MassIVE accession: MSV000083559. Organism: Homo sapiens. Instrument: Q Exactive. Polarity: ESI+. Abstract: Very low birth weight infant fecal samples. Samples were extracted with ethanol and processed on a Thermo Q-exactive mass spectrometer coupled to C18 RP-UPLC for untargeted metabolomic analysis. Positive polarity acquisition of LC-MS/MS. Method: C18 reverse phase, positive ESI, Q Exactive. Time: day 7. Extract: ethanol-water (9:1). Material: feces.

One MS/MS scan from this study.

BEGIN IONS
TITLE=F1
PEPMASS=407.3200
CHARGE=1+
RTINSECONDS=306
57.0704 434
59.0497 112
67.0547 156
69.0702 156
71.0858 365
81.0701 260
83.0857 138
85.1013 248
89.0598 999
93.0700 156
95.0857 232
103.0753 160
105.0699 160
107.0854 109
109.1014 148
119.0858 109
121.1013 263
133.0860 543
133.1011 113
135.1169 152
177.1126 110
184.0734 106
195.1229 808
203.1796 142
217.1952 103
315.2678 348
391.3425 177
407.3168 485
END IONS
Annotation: By mass alone: 135.1169 C10H15+, 133.1011 C10H13+, 121.1013 C9H13+, 119.0858 C9H11+, 109.1014 C8H13+, 107.0854 C8H11+, 105.0699 C8H9+, 95.0857 C7H11+, 93.0700 C7H9+, 89.0598 C4H9O2+, 85.1013 C6H13+, 83.0857 C6H11+, 81.0701 C6H9+, 71.0858 C5H11+, 69.0702 C5H9+, 67.0547 C5H7+, 59.0497 C3H7O+, 57.0704 C4H9+.
